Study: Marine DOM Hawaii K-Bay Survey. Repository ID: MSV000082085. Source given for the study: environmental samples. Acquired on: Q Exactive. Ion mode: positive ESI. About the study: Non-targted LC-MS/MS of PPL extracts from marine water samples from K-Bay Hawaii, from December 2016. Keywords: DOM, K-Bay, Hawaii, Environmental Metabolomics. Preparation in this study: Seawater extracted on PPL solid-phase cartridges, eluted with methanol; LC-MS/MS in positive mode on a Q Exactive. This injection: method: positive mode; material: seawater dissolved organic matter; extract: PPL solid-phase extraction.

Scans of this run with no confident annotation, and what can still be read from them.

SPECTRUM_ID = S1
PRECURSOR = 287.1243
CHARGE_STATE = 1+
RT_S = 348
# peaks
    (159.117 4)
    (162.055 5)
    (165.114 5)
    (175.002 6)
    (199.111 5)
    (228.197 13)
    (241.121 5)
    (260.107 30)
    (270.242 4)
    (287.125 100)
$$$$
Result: Small ions: 159.117 C12H15+.

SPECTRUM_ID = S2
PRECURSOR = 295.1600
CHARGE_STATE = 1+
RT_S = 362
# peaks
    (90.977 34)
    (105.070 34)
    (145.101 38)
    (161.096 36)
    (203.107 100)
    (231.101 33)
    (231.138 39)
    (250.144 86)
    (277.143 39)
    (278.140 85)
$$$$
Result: No confident match or formula.

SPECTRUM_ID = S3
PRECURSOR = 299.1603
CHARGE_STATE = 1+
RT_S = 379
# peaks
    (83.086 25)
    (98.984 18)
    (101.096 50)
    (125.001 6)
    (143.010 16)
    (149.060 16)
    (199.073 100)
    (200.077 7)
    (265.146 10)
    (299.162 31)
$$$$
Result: Likely Bis(2-butoxyethyl) hydrogen phosphate, CCCCOCCOP(=O)(O)OCCOCCCC (C12H27O6P, [M+H]+). Likely class: Organic phosphoric acids and derivatives.
Structure candidates for C12H27O6P [M+H]+, most likely first: Bis(2-butoxyethyl) hydrogen phosphate, CCCCOCCOP(=O)(O)OCCOCCCC (75%); something else (25%)
Peak formulas, by exact mass: 299.162 = precursor; 199.073 = C6H16O5P+; 149.060 = C9H9O2+; 143.010 = C2H8O5P+; 125.001 = C2H6O4P+; 101.096 = C6H13O+; 98.984 = H4O4P+; 83.086 = C6H11+

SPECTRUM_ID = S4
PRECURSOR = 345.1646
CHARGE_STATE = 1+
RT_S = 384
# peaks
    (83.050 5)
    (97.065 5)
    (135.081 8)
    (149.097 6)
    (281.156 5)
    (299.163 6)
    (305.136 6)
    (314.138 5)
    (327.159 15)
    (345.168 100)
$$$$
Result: C18H26NaO5+; most likely C18H26O5 as [M+Na]+. No structure assigned. This scan alone may not settle the call.
Structure candidates for C18H26O5 [M+Na]+, most likely first: Zeranol, CC1CCCC(O)CCCCCc2cc(O)cc(O)c2C(=O)O1 (13%); something else (87%)
Peak formulas, by exact mass: 345.168 = precursor; 327.159 = C18H24NaO4+; 305.136 = C15H22NaO5+; 299.163 = C17H24NaO3+; 149.097 = C10H13O+; 135.081 = C9H11O+; 97.065 = C6H9O+; 83.050 = C5H7O+

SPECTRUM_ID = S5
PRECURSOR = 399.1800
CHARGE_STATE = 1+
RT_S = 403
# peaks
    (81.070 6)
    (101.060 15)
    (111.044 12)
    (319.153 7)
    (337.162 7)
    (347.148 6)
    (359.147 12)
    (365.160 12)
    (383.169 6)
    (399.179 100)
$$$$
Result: Best ion formula, uncertain: C23H27O6+.
Peak formulas, by exact mass: 399.179 = precursor; 359.147 = C20H23O6+; 347.148 = C19H23O6+; 319.153 = C18H23O5+; 111.044 = C6H7O2+; 101.060 = C5H9O2+; 81.070 = C6H9+

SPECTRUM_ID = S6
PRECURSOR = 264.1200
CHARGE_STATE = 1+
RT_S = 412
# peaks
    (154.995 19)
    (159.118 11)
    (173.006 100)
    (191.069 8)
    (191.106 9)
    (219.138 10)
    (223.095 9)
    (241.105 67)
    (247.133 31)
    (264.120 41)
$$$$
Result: Unknown.

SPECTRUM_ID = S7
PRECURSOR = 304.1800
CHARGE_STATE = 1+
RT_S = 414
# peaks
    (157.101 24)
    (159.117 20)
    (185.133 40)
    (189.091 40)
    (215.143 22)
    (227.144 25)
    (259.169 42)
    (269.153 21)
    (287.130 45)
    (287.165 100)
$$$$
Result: Small ions: 159.117 C12H15+, 157.101 C12H13+.

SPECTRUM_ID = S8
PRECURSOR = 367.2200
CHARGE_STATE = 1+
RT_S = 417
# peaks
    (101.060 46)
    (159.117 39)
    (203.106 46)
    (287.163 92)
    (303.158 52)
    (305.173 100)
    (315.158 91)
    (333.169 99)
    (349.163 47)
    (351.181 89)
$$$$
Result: Small ions: 159.117 C12H15+.

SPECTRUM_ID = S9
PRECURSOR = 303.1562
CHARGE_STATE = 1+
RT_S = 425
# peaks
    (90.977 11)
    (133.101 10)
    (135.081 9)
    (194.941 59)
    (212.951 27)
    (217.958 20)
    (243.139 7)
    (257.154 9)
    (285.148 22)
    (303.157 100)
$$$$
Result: Best ion formula, uncertain: C16H24NaO4+.

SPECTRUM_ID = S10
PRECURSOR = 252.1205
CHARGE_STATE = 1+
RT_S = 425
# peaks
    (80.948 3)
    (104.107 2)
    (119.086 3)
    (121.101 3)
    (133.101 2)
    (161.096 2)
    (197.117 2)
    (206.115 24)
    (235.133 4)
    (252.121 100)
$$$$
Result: Best ion formula, uncertain: C11H19NNaO4+. Another ion of the same compound would help confirm this.
Peak formulas, by exact mass: 252.121 = precursor; 206.115 = C10H17NNaO2+; 197.117 = C11H17O3+; 161.096 = C11H13O+; 133.101 = C10H13+; 121.101 = C9H13+; 119.086 = C9H11+; 104.107 = C5H14NO+

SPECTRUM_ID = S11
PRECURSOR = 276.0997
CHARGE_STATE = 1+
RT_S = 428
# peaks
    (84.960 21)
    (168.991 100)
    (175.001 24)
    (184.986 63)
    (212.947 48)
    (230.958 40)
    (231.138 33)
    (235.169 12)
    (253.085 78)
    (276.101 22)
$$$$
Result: Unknown.

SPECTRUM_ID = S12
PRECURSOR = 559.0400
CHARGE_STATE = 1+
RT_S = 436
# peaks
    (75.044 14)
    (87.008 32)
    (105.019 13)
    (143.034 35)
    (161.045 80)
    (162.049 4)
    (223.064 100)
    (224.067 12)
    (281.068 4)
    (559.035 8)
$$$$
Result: Small ions: 105.019 C3H5O4+, 87.008 C3H3O3+, 75.044 C3H7O2+.

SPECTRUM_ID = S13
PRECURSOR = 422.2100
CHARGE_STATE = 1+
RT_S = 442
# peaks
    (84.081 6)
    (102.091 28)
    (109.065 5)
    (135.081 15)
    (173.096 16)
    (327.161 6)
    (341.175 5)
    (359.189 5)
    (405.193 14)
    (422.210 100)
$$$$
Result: Best ion formula, uncertain: C23H33ClNO4+.
Peak formulas, by exact mass: 422.210 = precursor; 341.175 = C18H28ClNO3+•; 327.161 = C17H26ClNO3+•; 173.096 = C12H13O+; 135.081 = C9H11O+; 109.065 = C7H9O+; 102.091 = C5H12NO+; 84.081 = C5H10N+

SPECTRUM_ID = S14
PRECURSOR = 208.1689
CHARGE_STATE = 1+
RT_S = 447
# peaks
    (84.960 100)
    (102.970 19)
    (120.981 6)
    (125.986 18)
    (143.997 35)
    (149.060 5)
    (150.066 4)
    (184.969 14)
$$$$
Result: Best ion formula, uncertain: C13H22NO+. Another ion of the same compound would help confirm this. Much of the strong signal is not assigned to this ion.

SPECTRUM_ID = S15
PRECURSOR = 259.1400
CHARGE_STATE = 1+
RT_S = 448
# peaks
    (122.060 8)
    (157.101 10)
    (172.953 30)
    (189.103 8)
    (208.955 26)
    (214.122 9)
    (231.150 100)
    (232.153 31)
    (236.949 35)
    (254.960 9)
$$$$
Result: No annotation.

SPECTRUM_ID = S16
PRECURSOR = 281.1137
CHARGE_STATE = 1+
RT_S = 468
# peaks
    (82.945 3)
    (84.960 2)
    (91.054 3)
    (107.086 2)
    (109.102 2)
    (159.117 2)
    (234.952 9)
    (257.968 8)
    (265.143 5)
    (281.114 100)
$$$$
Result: Small ions: 159.117 C12H15+, 109.102 C8H13+, 107.086 C8H11+, 91.054 C7H7+.

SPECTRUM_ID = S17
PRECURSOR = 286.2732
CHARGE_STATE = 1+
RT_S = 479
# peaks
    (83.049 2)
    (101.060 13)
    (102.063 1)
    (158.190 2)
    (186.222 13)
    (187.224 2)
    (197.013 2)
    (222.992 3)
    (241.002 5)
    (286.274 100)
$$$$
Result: Best ion formula, uncertain: C17H36NO2+. The call may need more than this one scan.
Peak formulas, by exact mass: 286.274 = precursor; 186.222 = C12H28N+; 158.190 = C10H24N+; 101.060 = C5H9O2+; 83.049 = C5H7O+

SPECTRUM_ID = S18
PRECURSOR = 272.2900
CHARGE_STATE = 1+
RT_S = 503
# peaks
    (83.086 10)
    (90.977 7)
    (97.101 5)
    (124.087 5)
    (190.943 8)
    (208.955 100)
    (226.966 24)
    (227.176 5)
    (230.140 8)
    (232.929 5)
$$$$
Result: Unknown.

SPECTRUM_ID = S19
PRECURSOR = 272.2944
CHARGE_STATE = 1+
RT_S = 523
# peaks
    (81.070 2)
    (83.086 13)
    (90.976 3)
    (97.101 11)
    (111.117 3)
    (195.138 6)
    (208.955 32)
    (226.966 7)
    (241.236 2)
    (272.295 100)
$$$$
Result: No annotation.

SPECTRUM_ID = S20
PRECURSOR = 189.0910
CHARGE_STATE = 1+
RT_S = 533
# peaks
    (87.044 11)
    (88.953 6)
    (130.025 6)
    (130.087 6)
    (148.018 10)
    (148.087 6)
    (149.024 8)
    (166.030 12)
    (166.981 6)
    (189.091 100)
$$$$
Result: Best ion formula, uncertain: C12H13O2+. May be an in-source fragment.

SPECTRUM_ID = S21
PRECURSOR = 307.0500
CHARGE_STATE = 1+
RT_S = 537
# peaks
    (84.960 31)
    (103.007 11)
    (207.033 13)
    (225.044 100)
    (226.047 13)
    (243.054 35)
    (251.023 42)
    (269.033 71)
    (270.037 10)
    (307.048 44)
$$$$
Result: Likely metal adduct ion.

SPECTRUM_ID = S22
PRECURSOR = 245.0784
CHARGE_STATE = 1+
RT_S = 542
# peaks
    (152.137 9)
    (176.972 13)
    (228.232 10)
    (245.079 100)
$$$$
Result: Best ion formula, uncertain: C12H14NaO4+. This scan alone may not settle the call.

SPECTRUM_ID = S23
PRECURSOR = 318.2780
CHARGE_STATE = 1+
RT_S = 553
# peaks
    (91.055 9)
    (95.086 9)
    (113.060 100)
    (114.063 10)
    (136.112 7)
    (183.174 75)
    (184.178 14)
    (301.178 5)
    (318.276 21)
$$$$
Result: Best ion formula, uncertain: C21H36NO+. Much of the strong signal is not assigned to this ion.

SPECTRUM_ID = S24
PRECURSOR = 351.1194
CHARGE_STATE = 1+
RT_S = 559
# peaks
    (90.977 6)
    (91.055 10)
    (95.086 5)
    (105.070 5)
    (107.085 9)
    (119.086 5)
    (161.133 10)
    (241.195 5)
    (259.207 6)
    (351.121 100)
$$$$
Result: Best ion formula, uncertain: C19H20NaO5+.
Peak formulas, by exact mass: 351.121 = precursor; 161.133 = C12H17+; 119.086 = C9H11+; 107.085 = C8H11+; 105.070 = C8H9+; 95.086 = C7H11+; 91.055 = C7H7+

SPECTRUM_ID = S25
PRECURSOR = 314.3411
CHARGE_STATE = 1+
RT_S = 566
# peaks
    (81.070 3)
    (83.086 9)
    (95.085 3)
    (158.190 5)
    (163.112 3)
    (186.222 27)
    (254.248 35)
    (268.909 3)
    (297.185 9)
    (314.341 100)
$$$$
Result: Small ions: 158.190 C10H24N+, 95.085 C7H11+, 83.086 C6H11+, 81.070 C6H9+.

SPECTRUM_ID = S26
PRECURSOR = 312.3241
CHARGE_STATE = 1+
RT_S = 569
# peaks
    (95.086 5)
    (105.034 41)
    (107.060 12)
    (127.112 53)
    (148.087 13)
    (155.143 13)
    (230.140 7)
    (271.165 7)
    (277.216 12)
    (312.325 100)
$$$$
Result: Small ions: 107.060 C6H7N2+, 95.086 C7H11+. Tentative formulas, best first: C20H42NO+ (score 0.20, explains 48%).

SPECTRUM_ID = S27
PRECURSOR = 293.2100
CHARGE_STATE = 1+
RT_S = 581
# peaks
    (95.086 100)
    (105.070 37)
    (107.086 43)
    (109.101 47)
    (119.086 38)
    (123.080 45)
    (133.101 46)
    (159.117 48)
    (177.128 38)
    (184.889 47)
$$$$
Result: Tentative formulas, best first: C18H29O3+ (score 0.56, explains 85%). If C18H29O3+: fragment formulas: 177.128 C12H17O+, 159.117 C12H15+, 133.101 C10H13+, 123.080 C8H11O+, 119.086 C9H11+, 109.101 C8H13+, 107.086 C8H11+, 105.070 C8H9+, 95.086 C7H11+. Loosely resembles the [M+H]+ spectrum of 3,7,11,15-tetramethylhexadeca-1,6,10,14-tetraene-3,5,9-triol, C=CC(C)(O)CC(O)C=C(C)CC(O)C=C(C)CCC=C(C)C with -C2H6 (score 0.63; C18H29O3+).

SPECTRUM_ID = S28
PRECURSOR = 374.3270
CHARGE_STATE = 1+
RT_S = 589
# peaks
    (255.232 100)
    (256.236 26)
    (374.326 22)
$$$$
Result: [M]+ of C21H44NO4; a weak lead is bis(2-hydroxyethyl)-methyl-(2-tetradecanoyloxyethyl)azanium, CCCCCCCCCCCCCC(=O)OCC[N+](C)(CCO)CCO or something close to it.
Structure candidates for C21H44NO4 [M]+, most likely first: bis(2-hydroxyethyl)-methyl-(2-tetradecanoyloxyethyl)azanium, CCCCCCCCCCCCCC(=O)OCC[N+](C)(CCO)CCO (60%); something else (40%)
Peak formulas, by exact mass: 374.326 = precursor; 255.232 = C16H31O2+

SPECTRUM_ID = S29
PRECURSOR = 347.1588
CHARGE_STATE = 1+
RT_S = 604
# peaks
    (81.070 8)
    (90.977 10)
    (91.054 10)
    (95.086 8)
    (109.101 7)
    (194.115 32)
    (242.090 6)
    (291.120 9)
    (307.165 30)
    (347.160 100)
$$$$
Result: Small ions: 109.101 C8H13+, 95.086 C7H11+, 91.054 C7H7+, 81.070 C6H9+. Tentative formulas, best first: C18H23N2O5+ (score 0.30, explains 76%); C14H29NaO6P+ (score 0.15, explains 76%).

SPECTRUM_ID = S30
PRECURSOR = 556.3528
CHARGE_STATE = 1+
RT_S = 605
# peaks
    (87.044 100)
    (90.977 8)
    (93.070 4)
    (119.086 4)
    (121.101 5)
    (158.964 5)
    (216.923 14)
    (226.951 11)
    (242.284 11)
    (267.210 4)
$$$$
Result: Small ions: 121.101 C9H13+, 87.044 C4H7O2+. Tentative formulas, best first: C26H56NO7P2+ (score 0.17, explains 80%).

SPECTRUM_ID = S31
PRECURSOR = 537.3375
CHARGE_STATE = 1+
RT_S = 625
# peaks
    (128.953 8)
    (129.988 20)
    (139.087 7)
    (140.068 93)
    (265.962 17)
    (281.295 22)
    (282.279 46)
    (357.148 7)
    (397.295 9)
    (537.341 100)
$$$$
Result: Best ion formula, uncertain: C28H50NaO8+. Another ion of the same compound would help confirm this. Much of the strong signal is not assigned to this ion.

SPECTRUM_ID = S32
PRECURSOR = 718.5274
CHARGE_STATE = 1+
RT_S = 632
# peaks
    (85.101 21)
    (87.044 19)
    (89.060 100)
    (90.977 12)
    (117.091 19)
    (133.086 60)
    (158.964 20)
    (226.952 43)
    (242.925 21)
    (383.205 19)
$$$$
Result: [M+NH4]+ of C35H72O13; a weak lead is CCCCCCCCCCCOCCOCCOCCOCCOCCOCCOCCOCCOCCOCCOCCOCCO or something close to it. Likely class: Organooxygen compounds.
Structure candidates for C35H72O13 [M+NH4]+, most likely first: CCCCCCCCCCCOCCOCCOCCOCCOCCOCCOCCOCCOCCOCCOCCOCCO (61%); something else (39%)
Peak formulas, by exact mass: 383.205 = C20H31O7+; 133.086 = C6H13O3+; 117.091 = C6H13O2+; 89.060 = C4H9O2+; 87.044 = C4H7O2+; 85.101 = C6H13+

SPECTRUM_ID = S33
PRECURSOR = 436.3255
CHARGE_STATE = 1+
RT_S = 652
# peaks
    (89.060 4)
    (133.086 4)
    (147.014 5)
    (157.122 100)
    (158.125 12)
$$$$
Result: C22H46NO7+; most likely C22H42O7 as [M+NH4]+. No structure assigned.
Structure candidates for C22H42O7 [M+NH4]+, most likely first: CCCCCCC(=O)OCCOCCOCCOCCOC(=O)CCCCCC (45%); something else (55%)
Peak formulas, by exact mass: 157.122 = C9H17O2+; 133.086 = C6H13O3+; 89.060 = C4H9O2+

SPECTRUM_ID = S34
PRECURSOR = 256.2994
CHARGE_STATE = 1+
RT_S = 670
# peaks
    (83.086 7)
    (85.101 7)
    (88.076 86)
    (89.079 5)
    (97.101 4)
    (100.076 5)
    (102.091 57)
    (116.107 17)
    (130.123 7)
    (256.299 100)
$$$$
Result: Best ion formula, uncertain: C17H38N+. This scan alone may not settle the call.
